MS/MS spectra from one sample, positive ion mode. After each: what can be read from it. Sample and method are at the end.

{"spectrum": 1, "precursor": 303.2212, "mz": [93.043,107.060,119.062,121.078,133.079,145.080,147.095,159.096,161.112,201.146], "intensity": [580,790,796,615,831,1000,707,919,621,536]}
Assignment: No confident match or formula. RT 155 s.

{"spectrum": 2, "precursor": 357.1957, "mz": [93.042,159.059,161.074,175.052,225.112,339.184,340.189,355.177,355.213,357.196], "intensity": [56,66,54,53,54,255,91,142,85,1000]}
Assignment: Losses from the precursor: H2O to 339.184. RT 162 s.

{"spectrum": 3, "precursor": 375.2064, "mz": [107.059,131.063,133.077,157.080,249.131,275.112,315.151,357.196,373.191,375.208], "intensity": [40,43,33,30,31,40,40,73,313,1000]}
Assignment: Losses from the precursor: H2O to 357.196. Formula candidates: C24H27N2O2+ (33% of fragment height). If right, neutral C24H26N2O2, [M+H]+. RT 163 s.

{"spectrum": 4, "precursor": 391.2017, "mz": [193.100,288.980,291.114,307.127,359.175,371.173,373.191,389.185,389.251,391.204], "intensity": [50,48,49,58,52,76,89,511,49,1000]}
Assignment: Losses from the precursor: H2O to 373.191, CH4O to 359.175. RT 166 s.

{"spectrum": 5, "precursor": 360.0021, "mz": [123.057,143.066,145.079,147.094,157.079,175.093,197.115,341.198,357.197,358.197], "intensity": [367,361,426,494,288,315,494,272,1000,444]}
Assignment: Unassigned. RT 169 s.

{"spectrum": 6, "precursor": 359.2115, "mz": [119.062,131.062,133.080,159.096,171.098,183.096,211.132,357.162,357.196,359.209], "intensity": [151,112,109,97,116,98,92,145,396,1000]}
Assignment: No confident match or formula. RT 175 s.

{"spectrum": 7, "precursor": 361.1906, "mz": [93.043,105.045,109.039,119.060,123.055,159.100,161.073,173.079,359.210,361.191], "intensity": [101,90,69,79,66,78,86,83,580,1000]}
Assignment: Small ions: 119.060 C7H7N2+, 105.045 C6H5N2+. RT 184 s.

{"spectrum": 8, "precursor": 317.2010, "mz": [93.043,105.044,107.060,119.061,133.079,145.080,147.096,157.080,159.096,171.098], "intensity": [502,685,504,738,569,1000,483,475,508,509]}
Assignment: Small ions: 107.060 C6H7N2+. RT 193 s.

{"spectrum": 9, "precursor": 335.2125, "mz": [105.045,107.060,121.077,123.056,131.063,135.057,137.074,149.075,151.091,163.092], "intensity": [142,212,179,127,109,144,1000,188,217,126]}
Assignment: Small ions: 123.056 C6H7N2O+, 107.060 C6H7N2+, 105.045 C6H5N2+. RT 197 s.

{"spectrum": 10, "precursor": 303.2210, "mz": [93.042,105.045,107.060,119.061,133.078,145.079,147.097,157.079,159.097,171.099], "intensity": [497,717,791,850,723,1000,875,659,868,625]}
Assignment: Not annotated. RT 201 s.

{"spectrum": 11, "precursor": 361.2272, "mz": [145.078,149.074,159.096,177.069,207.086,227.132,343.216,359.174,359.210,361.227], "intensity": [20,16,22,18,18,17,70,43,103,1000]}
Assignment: Losses from the precursor: H2O to 343.216. RT 203 s.

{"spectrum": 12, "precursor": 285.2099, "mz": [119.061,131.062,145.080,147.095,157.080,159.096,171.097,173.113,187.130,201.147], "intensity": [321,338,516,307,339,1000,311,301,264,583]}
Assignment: No confident match or formula. RT 203 s.

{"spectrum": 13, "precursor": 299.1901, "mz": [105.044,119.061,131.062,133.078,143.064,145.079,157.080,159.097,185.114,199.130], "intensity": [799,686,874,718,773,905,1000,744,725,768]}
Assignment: No confident match or formula. RT 205 s.

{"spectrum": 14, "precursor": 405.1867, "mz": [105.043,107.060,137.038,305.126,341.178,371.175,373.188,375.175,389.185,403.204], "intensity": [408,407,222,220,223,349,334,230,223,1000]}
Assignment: Losses from the precursor: CH2O to 375.175. Small ions: 107.060 C6H7N2+. RT 206 s.

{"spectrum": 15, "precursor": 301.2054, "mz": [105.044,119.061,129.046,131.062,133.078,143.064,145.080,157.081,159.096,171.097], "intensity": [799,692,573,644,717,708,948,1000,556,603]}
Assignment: No annotation. RT 206 s.

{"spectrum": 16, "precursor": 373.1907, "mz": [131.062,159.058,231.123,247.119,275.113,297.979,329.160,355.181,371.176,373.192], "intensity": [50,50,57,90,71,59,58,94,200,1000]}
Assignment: Unassigned. RT 215 s.

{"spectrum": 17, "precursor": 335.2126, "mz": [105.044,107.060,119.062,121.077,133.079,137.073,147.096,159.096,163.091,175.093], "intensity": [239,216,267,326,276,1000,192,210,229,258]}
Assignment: Small ions: 105.044 C6H5N2+. RT 217 s.

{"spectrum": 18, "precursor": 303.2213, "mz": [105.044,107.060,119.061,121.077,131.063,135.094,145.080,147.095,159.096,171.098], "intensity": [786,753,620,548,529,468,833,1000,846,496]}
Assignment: Unassigned. RT 225 s.

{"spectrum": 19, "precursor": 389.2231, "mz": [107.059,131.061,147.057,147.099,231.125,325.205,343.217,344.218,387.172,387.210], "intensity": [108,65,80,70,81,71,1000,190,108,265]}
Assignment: Losses from the precursor: CH2O2 to 343.217. Ion formula probably C25H29N2O2+. Estimated probability 0.68. RT 226 s.

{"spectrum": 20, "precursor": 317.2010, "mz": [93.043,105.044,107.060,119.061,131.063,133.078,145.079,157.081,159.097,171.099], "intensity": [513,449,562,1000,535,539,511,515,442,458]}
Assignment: No annotation. RT 231 s.

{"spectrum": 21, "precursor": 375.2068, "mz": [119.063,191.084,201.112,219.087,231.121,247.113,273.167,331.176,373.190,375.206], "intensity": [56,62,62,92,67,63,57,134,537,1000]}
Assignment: Formula candidates: C16H31N4O4S+ (54% of fragment height). RT 233 s.

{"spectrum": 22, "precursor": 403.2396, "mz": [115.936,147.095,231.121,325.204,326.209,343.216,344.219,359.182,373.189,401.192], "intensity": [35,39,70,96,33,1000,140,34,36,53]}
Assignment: Formula candidates: C26H31N2O2+ (31% of fragment height). RT 234 s.

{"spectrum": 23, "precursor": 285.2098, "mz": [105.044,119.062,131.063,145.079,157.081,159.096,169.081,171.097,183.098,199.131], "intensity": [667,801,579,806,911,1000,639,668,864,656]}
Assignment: Unknown. RT 237 s.

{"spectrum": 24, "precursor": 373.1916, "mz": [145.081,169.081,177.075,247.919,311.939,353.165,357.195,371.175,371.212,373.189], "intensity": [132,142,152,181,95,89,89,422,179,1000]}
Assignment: Ion formula probably C24H25N2O2+. RT 252 s.

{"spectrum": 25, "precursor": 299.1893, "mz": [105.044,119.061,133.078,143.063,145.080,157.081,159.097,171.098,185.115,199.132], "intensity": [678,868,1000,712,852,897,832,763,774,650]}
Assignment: Unassigned. RT 258 s.

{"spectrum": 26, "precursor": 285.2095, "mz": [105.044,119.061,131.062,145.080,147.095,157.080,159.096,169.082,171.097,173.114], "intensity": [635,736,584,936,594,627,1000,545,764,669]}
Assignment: Small ions: 119.061 C7H7N2+. RT 259 s.

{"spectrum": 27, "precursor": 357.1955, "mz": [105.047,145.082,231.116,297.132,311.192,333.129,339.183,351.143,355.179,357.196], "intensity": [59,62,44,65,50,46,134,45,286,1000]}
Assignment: No confident match or formula. RT 264 s.

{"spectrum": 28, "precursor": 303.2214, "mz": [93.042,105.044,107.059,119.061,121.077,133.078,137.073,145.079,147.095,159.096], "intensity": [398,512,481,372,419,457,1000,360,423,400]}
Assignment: No confident match or formula. RT 264 s.

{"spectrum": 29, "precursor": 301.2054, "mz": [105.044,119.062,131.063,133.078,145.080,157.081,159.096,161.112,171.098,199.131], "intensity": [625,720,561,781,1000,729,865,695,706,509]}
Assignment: No annotation. RT 270 s.

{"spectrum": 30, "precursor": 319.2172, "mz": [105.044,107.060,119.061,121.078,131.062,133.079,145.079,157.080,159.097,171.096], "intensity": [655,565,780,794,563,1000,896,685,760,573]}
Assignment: Small ions: 105.044 C6H5N2+. RT 270 s.

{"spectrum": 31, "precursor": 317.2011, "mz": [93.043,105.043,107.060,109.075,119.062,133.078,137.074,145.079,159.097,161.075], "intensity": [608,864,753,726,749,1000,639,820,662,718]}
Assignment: Small ions: 107.060 C6H7N2+. RT 276 s.

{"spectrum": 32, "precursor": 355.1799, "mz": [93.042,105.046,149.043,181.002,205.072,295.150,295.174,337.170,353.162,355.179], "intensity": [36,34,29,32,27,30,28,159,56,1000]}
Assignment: Unassigned. RT 296 s.

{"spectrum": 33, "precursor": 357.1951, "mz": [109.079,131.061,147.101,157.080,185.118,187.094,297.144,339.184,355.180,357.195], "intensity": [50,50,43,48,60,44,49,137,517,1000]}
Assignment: Losses from the precursor: H2O to 339.184. Small ions: 147.101 C7H15O3+. RT 303 s.

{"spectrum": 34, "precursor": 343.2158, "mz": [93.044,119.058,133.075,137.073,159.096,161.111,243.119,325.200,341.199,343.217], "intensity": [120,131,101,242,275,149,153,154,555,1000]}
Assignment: Small ions: 93.044 C5H5N2+. RT 306 s.

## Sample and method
MS platform: maXis
Preparation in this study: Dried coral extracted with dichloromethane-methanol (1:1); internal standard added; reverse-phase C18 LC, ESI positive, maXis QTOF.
Run type: standard
Method: C18 reverse phase, ESI positive, maXis
Extract: dichloromethane-methanol (1:1)
Title: Sarcophyton coral samples from Palau
Repository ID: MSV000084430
